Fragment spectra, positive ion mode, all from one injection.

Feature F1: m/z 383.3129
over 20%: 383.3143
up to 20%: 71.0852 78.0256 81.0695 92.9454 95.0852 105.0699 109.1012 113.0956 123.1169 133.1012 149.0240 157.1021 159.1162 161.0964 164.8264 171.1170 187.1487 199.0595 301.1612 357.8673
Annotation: Tentative composition C21H44NaO4+. Another ion of the same compound would help confirm this. RT 21.4 min.

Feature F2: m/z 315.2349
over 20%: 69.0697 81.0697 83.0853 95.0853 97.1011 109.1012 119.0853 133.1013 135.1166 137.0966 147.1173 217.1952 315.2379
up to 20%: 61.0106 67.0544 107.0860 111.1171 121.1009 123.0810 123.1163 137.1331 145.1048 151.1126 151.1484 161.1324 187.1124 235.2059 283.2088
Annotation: Mass differences fit CH4O to 283.2088. Ranked ion formulas (unconfirmed): C18H35O2S+ 0.87. Assuming C18H35O2S+: assigned ions: 283.2088 C17H31OS+, 235.2059 C16H27O+, 217.1952 C16H25+, 161.1324 C12H17+, 151.1484 C11H19+, 151.1126 C10H15O+, 147.1173 C11H15+, 145.1048 C8H17S+, 137.1331 C10H17+, 137.0966 C9H13O+, 135.1166 C10H15+, 133.1013 C10H13+, 123.1163 C9H15+, 123.0810 C8H11O+, 121.1009 C9H13+, 119.0853 C9H11+, 111.1171 C8H15+, 109.1012 C8H13+, 107.0860 C8H11+, 97.1011 C7H13+, 95.0853 C7H11+, 83.0853 C6H11+, 81.0697 C6H9+, 69.0697 C5H9+, 67.0544 C5H7+, 61.0106 C2H5S+. RT 21.4 min.

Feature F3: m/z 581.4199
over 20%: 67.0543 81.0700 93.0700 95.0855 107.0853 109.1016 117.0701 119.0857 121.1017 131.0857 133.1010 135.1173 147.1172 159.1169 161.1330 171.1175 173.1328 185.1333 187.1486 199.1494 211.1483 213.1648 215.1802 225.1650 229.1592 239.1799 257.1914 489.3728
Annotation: Tentative composition C37H57O5+. RT 21.5 min.
Peak formulas, by exact mass: 67.0543 C5H7+; 81.0700 C6H9+; 93.0700 C7H9+; 95.0855 C7H11+; 107.0853 C8H11+; 109.1016 C8H13+; 117.0701 C9H9+; 119.0857 C9H11+; 121.1017 C9H13+; 131.0857 C10H11+; 133.1010 C10H13+; 135.1173 C10H15+; 147.1172 C11H15+; 159.1169 C12H15+; 161.1330 C12H17+; 171.1175 C13H15+; 173.1328 C13H17+; 185.1333 C14H17+; 187.1486 C14H19+; 211.1483 C16H19+; 215.1802 C16H23+; 229.1592 C16H21O+; 239.1799 C18H23+; 489.3728 C34H49O2+

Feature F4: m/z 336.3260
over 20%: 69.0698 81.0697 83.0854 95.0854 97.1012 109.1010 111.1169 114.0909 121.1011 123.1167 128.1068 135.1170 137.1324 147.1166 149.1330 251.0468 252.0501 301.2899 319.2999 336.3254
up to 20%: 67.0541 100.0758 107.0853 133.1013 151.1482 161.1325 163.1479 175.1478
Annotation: Tentatively the lipid FA 22:2 amide (C22H41NO, [M+H]+). RT 21.6 min.
Peak formulas, by exact mass: 67.0541 C5H7+; 69.0698 C5H9+; 81.0697 C6H9+; 83.0854 C6H11+; 95.0854 C7H11+; 97.1012 C7H13+; 100.0758 C5H10NO+; 107.0853 C8H11+; 109.1010 C8H13+; 111.1169 C8H15+; 114.0909 C6H12NO+; 121.1011 C9H13+; 123.1167 C9H15+; 128.1068 C7H14NO+; 133.1013 C10H13+; 135.1170 C10H15+; 137.1324 C10H17+; 147.1166 C11H15+; 149.1330 C11H17+; 151.1482 C11H19+; 161.1325 C12H17+; 163.1479 C12H19+; 175.1478 C13H19+; 301.2899 C22H37+; 319.2999 C22H39O+; 336.3254 C22H42NO+ (precursor)

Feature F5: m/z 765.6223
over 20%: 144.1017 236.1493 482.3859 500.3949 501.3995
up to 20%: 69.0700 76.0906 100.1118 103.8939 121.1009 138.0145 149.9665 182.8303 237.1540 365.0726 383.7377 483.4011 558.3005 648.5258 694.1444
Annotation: Fragments with one fitting formula: 144.1017 C7H14NO2+, 121.1009 C9H13+, 100.1118 C6H14N+. RT 21.8 min.

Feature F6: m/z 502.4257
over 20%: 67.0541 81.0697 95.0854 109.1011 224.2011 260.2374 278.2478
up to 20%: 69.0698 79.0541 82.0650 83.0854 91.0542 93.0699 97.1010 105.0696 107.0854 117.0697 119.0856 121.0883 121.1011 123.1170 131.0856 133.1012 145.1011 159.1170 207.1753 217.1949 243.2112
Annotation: Tentative composition C32H56NO3+. RT 21.9 min.
Peak formulas, by exact mass: 67.0541 C5H7+; 69.0698 C5H9+; 79.0541 C6H7+; 81.0697 C6H9+; 82.0650 C5H8N+; 83.0854 C6H11+; 91.0542 C7H7+; 93.0699 C7H9+; 95.0854 C7H11+; 97.1010 C7H13+; 105.0696 C8H9+; 107.0854 C8H11+; 109.1011 C8H13+; 117.0697 C9H9+; 119.0856 C9H11+; 121.1011 C9H13+; 123.1170 C9H15+; 131.0856 C10H11+; 133.1012 C10H13+; 145.1011 C11H13+; 159.1170 C12H15+; 217.1949 C16H25+; 224.2011 C14H26NO+; 243.2112 C18H27+; 260.2374 C18H30N+; 278.2478 C18H32NO+

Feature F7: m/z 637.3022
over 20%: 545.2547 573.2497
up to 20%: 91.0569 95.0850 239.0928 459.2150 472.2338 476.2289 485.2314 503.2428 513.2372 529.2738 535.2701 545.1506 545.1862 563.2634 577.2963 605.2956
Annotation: Ion C37H41N4O6+, likely [M+H]+ of C37H40N4O6; structure open. Class: Tetrapyrroles and derivatives. A better scan would help confirm this. RT 22.0 min.
Ranked candidates for C37H40N4O6 [M+H]+: C=Cc1c(C)c2cc3nc(c(CC(=O)OC)c4nc(cc5[nH]c(cc1[nH]2)c(C)c5CC)C(C)=C4C(=O)OC)C(=CCC(=O)OC)C3C: 0.21; C=Cc1c(C)c2cc3nc(c(CCC(=O)OC)c4nc(cc5[nH]c(cc1[nH]2)c(C)c5CC)C(C)=C4C(=O)OC)C(CCC(=O)O)=C3C: 0.03; other: 0.76
Peak formulas, by exact mass: 485.2314 C31H33O5+; 535.2701 C33H35N4O3+; 545.2547 C34H33N4O3+; 563.2634 C34H35N4O4+; 573.2497 C35H33N4O4+

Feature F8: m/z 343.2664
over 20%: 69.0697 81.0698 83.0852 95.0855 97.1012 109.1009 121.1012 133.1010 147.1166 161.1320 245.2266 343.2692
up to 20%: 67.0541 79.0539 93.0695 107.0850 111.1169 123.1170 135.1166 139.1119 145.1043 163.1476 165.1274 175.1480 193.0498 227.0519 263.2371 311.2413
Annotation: Mass differences fit CH4O to 311.2413. Fragments with one fitting formula: 139.1119 C9H15O+, 135.1166 C10H15+, 133.1010 C10H13+, 123.1170 C9H15+, 121.1012 C9H13+, 111.1169 C8H15+, 109.1009 C8H13+, 107.0850 C8H11+, 97.1012 C7H13+, 95.0855 C7H11+, 93.0695 C7H9+, 83.0852 C6H11+, 81.0698 C6H9+, 79.0539 C6H7+, 69.0697 C5H9+, 67.0541 C5H7+. Ranked ion formulas (unconfirmed): C20H39O2S+ 0.31. RT 22.0 min.

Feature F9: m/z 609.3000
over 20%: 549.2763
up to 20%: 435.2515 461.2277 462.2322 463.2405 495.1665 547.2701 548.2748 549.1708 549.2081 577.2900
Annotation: No confident match or formula. RT 22.0 min.

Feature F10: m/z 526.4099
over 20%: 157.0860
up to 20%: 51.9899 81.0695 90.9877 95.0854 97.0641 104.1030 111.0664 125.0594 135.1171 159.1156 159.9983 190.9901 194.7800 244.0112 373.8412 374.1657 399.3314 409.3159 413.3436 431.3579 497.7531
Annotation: Tentative composition C30H56NO6+. A better scan would help confirm this. RT 22.1 min.
Peak formulas, by exact mass: 81.0695 C6H9+; 95.0854 C7H11+; 97.0641 C6H9O+; 125.0594 C7H9O2+; 135.1171 C10H15+; 157.0860 C8H13O3+

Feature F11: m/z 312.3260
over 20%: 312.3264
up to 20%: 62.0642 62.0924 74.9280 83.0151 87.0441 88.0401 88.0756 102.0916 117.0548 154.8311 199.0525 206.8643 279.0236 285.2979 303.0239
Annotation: Ion C20H42NO+, likely [M+H]+ of C20H41NO; structure open. RT 22.1 min.

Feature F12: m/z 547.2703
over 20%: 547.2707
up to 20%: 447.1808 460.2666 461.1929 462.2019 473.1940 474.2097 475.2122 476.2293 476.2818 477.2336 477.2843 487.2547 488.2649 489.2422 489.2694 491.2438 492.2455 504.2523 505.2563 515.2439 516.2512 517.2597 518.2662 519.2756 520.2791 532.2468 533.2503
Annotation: Tentative composition C34H35N4O3+. RT 22.2 min.

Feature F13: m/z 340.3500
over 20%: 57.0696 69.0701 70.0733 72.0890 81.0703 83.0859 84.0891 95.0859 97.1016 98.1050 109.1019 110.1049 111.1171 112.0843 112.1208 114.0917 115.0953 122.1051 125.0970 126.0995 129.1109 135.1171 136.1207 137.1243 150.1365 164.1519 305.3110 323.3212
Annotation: Fragments with one fitting formula: 135.1171 C10H15+, 114.0917 C6H12NO+, 111.1171 C8H15+, 97.1016 C7H13+, 95.0859 C7H11+, 83.0859 C6H11+, 81.0703 C6H9+, 69.0701 C5H9+, 57.0696 C4H9+. RT 22.2 min.

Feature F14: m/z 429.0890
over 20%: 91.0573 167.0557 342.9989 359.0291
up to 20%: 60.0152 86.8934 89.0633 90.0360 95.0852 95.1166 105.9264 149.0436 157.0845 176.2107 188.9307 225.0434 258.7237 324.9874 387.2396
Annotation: Likely siloxane background ion. RT 22.3 min.

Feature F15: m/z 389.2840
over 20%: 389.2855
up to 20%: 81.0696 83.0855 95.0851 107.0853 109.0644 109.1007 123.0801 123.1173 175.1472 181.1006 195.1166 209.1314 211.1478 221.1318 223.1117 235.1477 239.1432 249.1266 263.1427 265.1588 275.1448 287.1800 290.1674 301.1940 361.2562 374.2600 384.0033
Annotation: Tentative composition C28H37O+. Another ion of the same compound would help confirm this. RT 22.3 min.
Peak formulas, by exact mass: 81.0696 C6H9+; 83.0855 C6H11+; 95.0851 C7H11+; 107.0853 C8H11+; 109.0644 C7H9O+; 109.1007 C8H13+; 123.0801 C8H11O+; 123.1173 C9H15+; 175.1472 C13H19+; 181.1006 C14H13+; 195.1166 C15H15+; 209.1314 C16H17+; 211.1478 C16H19+; 221.1318 C17H17+; 223.1117 C16H15O+; 235.1477 C18H19+; 239.1432 C17H19O+; 249.1266 C18H17O+; 263.1427 C19H19O+; 265.1588 C19H21O+; 287.1800 C22H23+; 290.1674 C21H22O+•; 301.1940 C23H25+; 374.2600 C27H34O+•; 389.2855 C28H37O+ (precursor)

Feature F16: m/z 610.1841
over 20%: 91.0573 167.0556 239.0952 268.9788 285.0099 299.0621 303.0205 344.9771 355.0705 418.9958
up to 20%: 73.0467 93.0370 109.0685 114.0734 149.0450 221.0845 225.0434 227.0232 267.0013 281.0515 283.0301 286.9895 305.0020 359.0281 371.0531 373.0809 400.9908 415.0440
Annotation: Likely siloxane background ion. RT 22.5 min.

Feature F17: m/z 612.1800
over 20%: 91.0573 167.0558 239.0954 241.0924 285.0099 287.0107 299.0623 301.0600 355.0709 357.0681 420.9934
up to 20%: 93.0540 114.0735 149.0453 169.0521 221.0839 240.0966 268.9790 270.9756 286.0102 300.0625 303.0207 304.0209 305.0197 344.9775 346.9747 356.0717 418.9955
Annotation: Likely siloxane background ion. A better scan would help confirm this. RT 22.5 min.

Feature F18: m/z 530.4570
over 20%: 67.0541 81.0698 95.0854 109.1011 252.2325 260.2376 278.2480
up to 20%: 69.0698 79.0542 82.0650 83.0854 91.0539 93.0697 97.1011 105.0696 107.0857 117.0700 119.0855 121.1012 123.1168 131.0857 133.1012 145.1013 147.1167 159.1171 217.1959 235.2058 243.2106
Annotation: Ion C34H60NO3+, likely [M+H]+ of C34H59NO3; structure open. Class: Fatty Acyls. RT 22.6 min.
Peak formulas, by exact mass: 67.0541 C5H7+; 69.0698 C5H9+; 79.0542 C6H7+; 81.0698 C6H9+; 82.0650 C5H8N+; 83.0854 C6H11+; 91.0539 C7H7+; 93.0697 C7H9+; 95.0854 C7H11+; 97.1011 C7H13+; 105.0696 C8H9+; 107.0857 C8H11+; 109.1011 C8H13+; 117.0700 C9H9+; 119.0855 C9H11+; 121.1012 C9H13+; 123.1168 C9H15+; 131.0857 C10H11+; 133.1012 C10H13+; 145.1013 C11H13+; 147.1167 C11H15+; 159.1171 C12H15+; 217.1959 C16H25+; 235.2058 C16H27O+; 243.2106 C18H27+; 252.2325 C16H30NO+; 260.2376 C18H30N+; 278.2480 C18H32NO+

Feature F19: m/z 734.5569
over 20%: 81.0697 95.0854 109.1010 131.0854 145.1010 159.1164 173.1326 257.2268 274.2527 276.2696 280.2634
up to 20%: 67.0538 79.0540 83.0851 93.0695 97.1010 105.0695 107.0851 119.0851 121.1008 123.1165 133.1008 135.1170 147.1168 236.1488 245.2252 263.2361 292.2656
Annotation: Probably HexCer 37:4;O3, C43H77NO9, as [M+H-H2O]+. RT 22.6 min.
Peak formulas, by exact mass: 67.0538 C5H7+; 79.0540 C6H7+; 81.0697 C6H9+; 83.0851 C6H11+; 93.0695 C7H9+; 95.0854 C7H11+; 97.1010 C7H13+; 105.0695 C8H9+; 107.0851 C8H11+; 109.1010 C8H13+; 119.0851 C9H11+; 121.1008 C9H13+; 123.1165 C9H15+; 131.0854 C10H11+; 133.1008 C10H13+; 135.1170 C10H15+; 145.1010 C11H13+; 147.1168 C11H15+; 159.1164 C12H15+; 173.1326 C13H17+; 236.1488 C10H22NO5+; 257.2268 C19H29+; 263.2361 C18H31O+; 274.2527 C19H32N+; 280.2634 C18H34NO+

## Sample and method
Source given for the study: environmental samples
Acquired on: Q Exactive
Study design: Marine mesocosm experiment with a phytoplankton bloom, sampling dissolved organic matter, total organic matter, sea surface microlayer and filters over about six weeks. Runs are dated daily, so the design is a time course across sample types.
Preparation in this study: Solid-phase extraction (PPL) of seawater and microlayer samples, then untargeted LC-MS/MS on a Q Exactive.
This injection: material: total organic matter; extract: solid-phase extraction (PPL); setting: seaspray mesocosm
Data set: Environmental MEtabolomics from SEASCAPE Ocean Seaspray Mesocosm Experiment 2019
